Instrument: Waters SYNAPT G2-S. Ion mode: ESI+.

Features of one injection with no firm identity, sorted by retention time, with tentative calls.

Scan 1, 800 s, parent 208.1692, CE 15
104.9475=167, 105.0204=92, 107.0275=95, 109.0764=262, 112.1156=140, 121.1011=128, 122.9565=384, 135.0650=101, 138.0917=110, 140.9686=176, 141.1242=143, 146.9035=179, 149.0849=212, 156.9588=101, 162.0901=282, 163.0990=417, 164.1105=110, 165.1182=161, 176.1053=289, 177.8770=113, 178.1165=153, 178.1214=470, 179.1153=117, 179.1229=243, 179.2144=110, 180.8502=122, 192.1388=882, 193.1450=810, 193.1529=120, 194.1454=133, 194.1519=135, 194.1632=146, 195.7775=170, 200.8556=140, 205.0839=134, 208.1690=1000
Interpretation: Ion C13H22NO+, likely [M+H]+ of C13H21NO; structure open. Some main peaks are unassigned, so the spectrum may be mixed.

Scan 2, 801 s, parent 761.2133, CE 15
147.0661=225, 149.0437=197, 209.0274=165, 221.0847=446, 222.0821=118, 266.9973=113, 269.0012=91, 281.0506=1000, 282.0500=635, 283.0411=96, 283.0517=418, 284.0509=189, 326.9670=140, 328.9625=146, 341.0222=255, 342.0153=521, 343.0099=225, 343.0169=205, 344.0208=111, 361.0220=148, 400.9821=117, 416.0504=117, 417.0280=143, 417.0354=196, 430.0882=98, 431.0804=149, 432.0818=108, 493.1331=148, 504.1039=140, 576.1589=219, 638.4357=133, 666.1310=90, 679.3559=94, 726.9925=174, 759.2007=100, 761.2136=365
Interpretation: Likely siloxane background ion. A better scan would help confirm this. Estimated probability 0.93. The spectrum may be mixed.

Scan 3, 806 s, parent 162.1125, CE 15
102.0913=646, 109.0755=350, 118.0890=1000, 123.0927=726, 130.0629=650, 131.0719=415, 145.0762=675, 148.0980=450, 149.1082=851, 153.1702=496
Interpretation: Ion formula probably C7H16NO3+. A better scan would help confirm this. Some main peaks are unassigned, so the spectrum may be mixed. The spectrum may be mixed.

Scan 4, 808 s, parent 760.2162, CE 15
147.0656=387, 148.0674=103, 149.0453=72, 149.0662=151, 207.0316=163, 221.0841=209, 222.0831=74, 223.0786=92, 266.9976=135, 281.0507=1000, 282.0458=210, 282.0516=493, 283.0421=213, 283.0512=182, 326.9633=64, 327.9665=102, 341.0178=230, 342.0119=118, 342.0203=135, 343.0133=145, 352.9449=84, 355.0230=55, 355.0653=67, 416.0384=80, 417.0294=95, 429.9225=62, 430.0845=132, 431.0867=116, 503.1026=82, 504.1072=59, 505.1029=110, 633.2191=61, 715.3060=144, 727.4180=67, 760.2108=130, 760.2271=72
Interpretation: Likely siloxane background ion. Estimated probability 0.95.

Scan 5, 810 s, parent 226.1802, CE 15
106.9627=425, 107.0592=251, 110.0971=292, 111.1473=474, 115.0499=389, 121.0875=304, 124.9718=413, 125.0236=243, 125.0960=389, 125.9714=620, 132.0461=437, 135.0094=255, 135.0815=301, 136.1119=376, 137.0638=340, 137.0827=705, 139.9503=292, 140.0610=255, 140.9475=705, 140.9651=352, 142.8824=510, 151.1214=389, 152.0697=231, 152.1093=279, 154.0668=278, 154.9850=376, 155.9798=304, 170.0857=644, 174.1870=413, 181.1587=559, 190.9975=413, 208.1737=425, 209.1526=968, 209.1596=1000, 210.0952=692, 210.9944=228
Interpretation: Ion formula probably C13H24NO2+. Some main peaks are unassigned, so the spectrum may be mixed.

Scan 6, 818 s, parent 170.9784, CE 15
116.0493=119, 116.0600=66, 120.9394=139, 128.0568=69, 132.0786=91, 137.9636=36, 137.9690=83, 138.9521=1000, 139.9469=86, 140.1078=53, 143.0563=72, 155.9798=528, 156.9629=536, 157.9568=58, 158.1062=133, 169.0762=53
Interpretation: Likely inorganic or metal-containing ion. Estimated probability 0.80.

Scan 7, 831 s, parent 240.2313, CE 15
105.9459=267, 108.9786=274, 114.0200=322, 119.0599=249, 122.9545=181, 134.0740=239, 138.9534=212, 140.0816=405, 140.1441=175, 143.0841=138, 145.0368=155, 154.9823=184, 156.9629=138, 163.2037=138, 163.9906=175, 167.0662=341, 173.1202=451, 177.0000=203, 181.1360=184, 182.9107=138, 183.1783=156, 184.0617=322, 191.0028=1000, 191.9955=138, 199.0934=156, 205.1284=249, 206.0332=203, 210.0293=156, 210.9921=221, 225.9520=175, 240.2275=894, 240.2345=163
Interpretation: Small ions: 140.1441 C9H18N+.

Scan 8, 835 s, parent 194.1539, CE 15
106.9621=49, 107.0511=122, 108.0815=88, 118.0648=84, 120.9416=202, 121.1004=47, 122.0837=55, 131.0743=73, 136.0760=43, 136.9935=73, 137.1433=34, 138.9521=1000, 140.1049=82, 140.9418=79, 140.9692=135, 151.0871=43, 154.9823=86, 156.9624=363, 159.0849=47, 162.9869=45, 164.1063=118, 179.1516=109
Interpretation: Small ions: 108.0815 C7H10N+.

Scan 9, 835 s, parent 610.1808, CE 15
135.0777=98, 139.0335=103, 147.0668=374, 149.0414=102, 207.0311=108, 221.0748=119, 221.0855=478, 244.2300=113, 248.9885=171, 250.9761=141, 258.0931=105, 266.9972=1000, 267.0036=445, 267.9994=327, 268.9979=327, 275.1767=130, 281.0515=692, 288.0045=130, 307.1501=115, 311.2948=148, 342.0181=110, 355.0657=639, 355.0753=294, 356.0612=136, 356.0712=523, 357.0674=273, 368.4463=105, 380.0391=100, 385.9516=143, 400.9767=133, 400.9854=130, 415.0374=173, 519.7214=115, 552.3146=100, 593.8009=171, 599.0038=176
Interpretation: Likely siloxane background ion. A better scan would help confirm this. Estimated probability 0.93.

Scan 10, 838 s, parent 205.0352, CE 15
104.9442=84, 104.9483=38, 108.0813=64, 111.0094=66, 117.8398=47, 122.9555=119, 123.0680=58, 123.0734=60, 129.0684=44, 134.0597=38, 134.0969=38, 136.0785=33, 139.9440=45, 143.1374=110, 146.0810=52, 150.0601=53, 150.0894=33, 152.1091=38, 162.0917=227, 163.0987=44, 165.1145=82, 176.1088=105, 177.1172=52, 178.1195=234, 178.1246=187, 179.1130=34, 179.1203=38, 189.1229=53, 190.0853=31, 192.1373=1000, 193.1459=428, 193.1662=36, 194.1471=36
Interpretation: No annotation.

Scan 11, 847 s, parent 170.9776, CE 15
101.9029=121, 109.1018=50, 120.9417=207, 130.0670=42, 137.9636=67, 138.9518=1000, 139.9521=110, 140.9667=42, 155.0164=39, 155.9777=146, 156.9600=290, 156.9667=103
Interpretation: Likely inorganic or metal-containing ion. Estimated probability 0.80. The spectrum may be mixed.

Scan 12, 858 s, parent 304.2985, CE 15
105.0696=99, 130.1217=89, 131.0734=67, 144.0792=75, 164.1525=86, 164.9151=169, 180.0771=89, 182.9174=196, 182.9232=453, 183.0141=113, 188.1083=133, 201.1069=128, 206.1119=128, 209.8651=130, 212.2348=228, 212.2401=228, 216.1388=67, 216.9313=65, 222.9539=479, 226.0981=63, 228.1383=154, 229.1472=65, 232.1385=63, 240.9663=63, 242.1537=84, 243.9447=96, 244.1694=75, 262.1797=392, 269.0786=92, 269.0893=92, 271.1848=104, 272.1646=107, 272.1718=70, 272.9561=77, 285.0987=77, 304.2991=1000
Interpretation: Ion formula probably C21H38N+. A better scan would help confirm this. Some main peaks are unassigned, so the spectrum may be mixed.

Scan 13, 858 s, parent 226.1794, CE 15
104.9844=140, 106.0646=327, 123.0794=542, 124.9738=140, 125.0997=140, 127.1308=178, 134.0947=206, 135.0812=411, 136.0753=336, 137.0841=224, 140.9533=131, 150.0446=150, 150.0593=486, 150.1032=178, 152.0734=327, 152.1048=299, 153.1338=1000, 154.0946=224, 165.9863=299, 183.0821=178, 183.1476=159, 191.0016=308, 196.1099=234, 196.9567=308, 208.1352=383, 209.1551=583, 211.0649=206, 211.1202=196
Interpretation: Ion formula probably C13H24NO2+. Some main peaks are unassigned, so the spectrum may be mixed.

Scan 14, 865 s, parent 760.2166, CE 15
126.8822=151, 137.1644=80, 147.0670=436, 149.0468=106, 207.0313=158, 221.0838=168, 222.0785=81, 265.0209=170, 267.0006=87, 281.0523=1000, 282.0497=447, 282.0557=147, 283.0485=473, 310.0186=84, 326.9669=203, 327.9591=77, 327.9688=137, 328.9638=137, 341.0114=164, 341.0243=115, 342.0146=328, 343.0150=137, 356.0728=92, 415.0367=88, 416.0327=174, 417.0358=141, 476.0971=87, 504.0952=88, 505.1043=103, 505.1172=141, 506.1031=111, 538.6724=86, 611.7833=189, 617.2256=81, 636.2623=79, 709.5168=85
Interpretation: Likely siloxane background ion. Estimated probability 0.95.

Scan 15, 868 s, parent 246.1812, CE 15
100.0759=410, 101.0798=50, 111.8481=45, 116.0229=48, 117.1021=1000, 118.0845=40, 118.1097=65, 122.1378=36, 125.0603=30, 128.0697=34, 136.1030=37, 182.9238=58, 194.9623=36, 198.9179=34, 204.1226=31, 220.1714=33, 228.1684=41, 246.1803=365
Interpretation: Formula candidates: C11H24N3O3+ (score 0.66, explains 51%). Top candidate: [M+H]+ of C11H23N3O3. If C11H24N3O3+: assigned ions: 117.1021 C5H13N2O+, 100.0759 C5H10NO+.

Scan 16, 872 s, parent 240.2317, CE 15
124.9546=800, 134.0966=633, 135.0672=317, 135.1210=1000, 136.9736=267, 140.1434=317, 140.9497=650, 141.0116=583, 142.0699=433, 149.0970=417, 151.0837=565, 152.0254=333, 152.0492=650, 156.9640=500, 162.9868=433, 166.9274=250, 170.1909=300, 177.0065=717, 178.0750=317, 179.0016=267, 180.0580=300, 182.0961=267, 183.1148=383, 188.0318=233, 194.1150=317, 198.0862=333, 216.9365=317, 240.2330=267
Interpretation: Small ions: 170.1909 C11H24N+, 140.1434 C9H18N+.
